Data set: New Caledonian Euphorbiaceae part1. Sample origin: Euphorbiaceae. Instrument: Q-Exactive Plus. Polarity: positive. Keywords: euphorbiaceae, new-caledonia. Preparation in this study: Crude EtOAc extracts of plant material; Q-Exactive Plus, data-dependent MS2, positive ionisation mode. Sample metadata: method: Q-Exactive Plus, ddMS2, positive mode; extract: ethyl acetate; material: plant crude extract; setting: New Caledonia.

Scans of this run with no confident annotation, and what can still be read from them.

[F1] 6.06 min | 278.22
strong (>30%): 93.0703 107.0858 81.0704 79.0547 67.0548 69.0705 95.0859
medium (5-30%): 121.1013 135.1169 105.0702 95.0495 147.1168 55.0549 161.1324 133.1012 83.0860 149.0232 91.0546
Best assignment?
The ion is C18H29O2+. Class: Fatty Acyls. What was isolated is the M+1 isotope of that ion. (p = 0.91)

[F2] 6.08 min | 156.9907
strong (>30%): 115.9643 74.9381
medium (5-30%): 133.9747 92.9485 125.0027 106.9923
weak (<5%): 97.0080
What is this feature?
Reads as inorganic or metal-containing ion. (p = 0.80)

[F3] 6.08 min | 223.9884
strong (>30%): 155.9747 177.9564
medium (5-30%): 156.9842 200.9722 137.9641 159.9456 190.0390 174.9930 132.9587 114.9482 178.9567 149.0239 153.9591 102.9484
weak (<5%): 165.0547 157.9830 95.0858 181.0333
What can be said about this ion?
Reads as inorganic or metal-containing ion. (p = 0.80)

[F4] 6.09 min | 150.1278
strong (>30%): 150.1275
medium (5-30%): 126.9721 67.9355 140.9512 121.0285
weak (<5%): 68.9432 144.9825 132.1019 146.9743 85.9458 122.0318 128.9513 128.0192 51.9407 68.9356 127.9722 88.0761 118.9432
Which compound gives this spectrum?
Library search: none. No confident formula.

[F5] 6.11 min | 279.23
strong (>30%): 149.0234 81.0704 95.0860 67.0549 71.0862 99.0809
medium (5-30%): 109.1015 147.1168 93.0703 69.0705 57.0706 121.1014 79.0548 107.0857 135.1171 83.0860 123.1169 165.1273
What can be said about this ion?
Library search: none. No confident formula. Fragments with one fitting formula: 147.1168 C11H15+, 123.1169 C9H15+, 99.0809 C6H11O+, 83.0860 C6H11+, 79.0548 C6H7+, 71.0862 C5H11+, 69.0705 C5H9+, 67.0549 C5H7+, 57.0706 C4H9+.

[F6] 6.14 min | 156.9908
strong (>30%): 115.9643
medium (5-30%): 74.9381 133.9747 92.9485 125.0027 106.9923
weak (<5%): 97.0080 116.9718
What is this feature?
Reads as inorganic or metal-containing ion. (p = 0.80)

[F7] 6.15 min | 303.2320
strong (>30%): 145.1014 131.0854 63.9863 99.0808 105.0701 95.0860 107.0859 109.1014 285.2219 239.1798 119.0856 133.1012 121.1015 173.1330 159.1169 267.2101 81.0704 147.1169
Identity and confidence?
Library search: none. No confident formula. Fragments with one fitting formula: 173.1330 C13H17+, 159.1169 C12H15+, 147.1169 C11H15+, 145.1014 C11H13+, 133.1012 C10H13+, 131.0854 C10H11+, 119.0856 C9H11+, 109.1014 C8H13+, 107.0859 C8H11+, 105.0701 C8H9+, 99.0808 C6H11O+, 95.0860 C7H11+, 81.0704 C6H9+.

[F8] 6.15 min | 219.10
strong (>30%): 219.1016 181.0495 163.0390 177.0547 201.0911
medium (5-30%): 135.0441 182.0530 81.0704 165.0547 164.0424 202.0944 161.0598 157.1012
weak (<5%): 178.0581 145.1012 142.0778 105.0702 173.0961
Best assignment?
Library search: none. No confident formula. Fragments with one fitting formula: 157.1012 C12H13+, 81.0704 C6H9+.

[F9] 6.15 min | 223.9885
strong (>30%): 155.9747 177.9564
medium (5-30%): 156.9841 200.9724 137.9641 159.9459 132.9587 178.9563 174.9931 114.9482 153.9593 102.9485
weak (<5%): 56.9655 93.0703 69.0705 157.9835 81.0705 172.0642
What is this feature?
Reads as inorganic or metal-containing ion. (p = 0.80)

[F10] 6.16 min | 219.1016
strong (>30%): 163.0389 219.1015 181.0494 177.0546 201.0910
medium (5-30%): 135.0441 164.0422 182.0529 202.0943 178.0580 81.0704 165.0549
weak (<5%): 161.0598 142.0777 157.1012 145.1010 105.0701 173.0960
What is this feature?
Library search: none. No confident formula. Fragments with one fitting formula: 81.0704 C6H9+.

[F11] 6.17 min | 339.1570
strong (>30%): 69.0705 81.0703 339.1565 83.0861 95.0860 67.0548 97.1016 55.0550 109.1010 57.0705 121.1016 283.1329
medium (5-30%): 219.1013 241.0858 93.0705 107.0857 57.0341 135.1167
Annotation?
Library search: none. No confident formula. Fragments with one fitting formula: 135.1167 C10H15+, 109.1010 C8H13+, 107.0857 C8H11+, 97.1016 C7H13+, 95.0860 C7H11+, 93.0705 C7H9+, 83.0861 C6H11+, 81.0703 C6H9+, 69.0705 C5H9+, 67.0548 C5H7+, 57.0705 C4H9+, 57.0341 C3H5O+.

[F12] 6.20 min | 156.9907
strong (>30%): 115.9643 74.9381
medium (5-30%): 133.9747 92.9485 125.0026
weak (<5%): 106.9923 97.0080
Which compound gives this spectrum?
Reads as inorganic or metal-containing ion. (p = 0.80)

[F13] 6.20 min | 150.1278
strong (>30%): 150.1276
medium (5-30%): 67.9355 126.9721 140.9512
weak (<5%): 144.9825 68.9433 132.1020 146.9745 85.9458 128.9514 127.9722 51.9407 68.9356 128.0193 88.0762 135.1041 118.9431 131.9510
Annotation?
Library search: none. No confident formula.

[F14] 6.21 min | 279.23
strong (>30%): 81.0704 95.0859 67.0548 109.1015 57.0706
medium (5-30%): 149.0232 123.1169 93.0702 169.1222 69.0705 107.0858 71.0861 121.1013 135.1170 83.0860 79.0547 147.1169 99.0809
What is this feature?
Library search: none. No confident formula. Fragments with one fitting formula: 147.1169 C11H15+, 123.1169 C9H15+, 99.0809 C6H11O+, 83.0860 C6H11+, 79.0547 C6H7+, 71.0861 C5H11+, 69.0705 C5H9+, 67.0548 C5H7+, 57.0706 C4H9+.

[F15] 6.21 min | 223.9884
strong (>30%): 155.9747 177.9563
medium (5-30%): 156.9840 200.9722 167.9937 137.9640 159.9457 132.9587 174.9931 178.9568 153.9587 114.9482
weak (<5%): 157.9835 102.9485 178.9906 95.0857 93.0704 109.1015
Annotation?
Reads as inorganic or metal-containing ion. (p = 0.80)

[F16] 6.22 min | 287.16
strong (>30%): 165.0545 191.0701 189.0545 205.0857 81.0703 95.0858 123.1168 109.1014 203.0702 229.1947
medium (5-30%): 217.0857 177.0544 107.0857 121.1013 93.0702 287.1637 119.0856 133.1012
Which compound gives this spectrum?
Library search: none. No confident formula. Fragments with one fitting formula: 133.1012 C10H13+, 123.1168 C9H15+, 119.0856 C9H11+, 109.1014 C8H13+, 107.0857 C8H11+, 95.0858 C7H11+, 93.0702 C7H9+, 81.0703 C6H9+.

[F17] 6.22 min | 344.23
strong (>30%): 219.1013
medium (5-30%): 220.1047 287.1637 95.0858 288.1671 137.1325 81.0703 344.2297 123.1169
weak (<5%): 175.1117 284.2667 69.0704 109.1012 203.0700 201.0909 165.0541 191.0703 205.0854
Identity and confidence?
The ion is C22H31O3+. What was isolated is the M+1 isotope of that ion. (p = 0.92)

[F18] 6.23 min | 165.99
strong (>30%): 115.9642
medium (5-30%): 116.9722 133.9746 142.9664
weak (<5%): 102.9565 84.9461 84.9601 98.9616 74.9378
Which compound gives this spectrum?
Reads as inorganic or metal-containing ion. (p = 0.80)

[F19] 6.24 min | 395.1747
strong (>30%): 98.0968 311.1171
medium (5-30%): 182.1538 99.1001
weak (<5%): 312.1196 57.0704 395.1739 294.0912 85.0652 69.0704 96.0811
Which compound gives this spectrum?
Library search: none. No confident formula. Fragments with one fitting formula: 98.0968 C6H12N+.

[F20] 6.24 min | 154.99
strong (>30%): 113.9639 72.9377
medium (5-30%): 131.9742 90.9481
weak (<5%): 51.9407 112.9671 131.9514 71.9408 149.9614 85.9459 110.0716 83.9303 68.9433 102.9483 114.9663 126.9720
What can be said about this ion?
Reads as inorganic or metal-containing ion. (p = 0.80)

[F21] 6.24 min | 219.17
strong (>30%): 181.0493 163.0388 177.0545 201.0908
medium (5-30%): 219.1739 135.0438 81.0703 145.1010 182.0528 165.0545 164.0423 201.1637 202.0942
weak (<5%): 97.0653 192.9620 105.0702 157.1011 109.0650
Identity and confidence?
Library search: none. No confident formula.

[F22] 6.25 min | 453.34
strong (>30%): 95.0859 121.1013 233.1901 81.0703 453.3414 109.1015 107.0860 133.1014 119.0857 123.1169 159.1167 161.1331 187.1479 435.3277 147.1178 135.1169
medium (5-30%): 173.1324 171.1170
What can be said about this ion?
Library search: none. No confident formula. Fragments with one fitting formula: 173.1324 C13H17+, 171.1170 C13H15+, 161.1331 C12H17+, 159.1167 C12H15+, 147.1178 C11H15+, 135.1169 C10H15+, 133.1014 C10H13+, 123.1169 C9H15+, 119.0857 C9H11+, 109.1015 C8H13+, 107.0860 C8H11+, 95.0859 C7H11+, 81.0703 C6H9+.

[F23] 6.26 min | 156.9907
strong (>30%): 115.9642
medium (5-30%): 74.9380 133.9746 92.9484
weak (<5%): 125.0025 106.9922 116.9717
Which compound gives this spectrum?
Reads as inorganic or metal-containing ion. (p = 0.80)

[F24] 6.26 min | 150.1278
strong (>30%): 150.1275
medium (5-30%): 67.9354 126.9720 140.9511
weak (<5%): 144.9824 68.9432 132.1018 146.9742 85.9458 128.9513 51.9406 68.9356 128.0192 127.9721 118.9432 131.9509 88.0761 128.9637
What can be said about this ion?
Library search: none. No confident formula.

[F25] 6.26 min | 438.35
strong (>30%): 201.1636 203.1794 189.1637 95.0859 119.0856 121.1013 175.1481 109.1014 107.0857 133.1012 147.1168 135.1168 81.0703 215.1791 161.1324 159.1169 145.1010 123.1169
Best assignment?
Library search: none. No confident formula. Fragments with one fitting formula: 161.1324 C12H17+, 159.1169 C12H15+, 147.1168 C11H15+, 145.1010 C11H13+, 135.1168 C10H15+, 133.1012 C10H13+, 123.1169 C9H15+, 119.0856 C9H11+, 109.1014 C8H13+, 107.0857 C8H11+, 95.0859 C7H11+, 81.0703 C6H9+.
